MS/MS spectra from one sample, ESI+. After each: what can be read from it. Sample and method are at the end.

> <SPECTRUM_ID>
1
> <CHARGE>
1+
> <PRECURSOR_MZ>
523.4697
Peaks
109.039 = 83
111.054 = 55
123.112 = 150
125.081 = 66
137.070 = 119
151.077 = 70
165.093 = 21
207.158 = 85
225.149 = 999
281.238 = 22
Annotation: Ion formula probably C33H63O4+. RT 1654 s.
Annotated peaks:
207.158: C10H23O4+
225.149: C13H21O3+

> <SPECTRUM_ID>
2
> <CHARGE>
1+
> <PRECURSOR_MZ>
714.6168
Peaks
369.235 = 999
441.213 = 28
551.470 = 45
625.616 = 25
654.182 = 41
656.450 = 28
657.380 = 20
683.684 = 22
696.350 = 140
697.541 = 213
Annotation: Ion formula probably C49H80NO2+. A better scan would help confirm this. Much of the strong signal is not assigned to this ion. RT 1669 s.

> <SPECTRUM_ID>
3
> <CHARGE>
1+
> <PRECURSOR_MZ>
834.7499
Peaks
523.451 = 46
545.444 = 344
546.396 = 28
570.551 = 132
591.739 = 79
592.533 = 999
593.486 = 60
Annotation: Ion formula probably C52H100NO6+. A better scan would help confirm this. RT 1660 s.

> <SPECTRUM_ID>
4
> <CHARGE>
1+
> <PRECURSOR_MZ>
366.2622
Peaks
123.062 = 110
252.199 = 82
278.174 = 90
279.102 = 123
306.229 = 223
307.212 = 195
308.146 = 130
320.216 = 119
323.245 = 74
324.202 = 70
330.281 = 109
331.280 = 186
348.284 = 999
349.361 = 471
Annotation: Ion formula probably C21H36NO4+. A better scan would help confirm this. Much of the strong signal is not assigned to this ion. RT 1649 s.

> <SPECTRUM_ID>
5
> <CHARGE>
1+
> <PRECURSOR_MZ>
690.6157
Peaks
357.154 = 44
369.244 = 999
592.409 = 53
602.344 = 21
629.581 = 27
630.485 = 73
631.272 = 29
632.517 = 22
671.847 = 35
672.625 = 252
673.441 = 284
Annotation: Ion formula probably C47H80NO2+. A better scan would help confirm this. RT 1678 s.

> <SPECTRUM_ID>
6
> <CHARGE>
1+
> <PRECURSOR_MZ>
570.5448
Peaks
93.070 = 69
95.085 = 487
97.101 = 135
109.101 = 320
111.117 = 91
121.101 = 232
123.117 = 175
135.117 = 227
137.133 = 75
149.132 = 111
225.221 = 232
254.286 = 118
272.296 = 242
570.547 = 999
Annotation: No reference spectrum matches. No formula scored well. By mass alone: 149.132 C11H17+, 137.133 C10H17+, 135.117 C10H15+, 123.117 C9H15+, 121.101 C9H13+, 111.117 C8H15+, 109.101 C8H13+, 97.101 C7H13+, 95.085 C7H11+, 93.070 C7H9+. RT 1661 s.

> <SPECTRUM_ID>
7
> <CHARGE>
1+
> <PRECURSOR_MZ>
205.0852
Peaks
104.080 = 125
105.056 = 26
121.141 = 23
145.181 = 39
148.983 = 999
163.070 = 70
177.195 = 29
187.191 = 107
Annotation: Ion formula probably C12H13O3+. A better scan would help confirm this. Much of the strong signal is not assigned to this ion. RT 1648 s.

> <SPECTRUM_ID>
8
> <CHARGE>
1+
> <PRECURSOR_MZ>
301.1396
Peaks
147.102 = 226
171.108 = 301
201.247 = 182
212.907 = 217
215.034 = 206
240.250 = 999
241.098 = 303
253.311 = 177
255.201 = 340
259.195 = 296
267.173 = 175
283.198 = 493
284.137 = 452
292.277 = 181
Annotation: The ion is C16H22NaO4+. Another ion of the same compound would help confirm this. RT 1675 s.

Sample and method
Mass spectrometer: LTQ Velos ETD
Preparation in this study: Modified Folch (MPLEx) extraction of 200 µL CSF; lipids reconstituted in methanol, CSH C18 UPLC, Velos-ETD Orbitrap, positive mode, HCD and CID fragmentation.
Method: lipidomics LC-MS/MS positive mode
Run type: pooled QC
Data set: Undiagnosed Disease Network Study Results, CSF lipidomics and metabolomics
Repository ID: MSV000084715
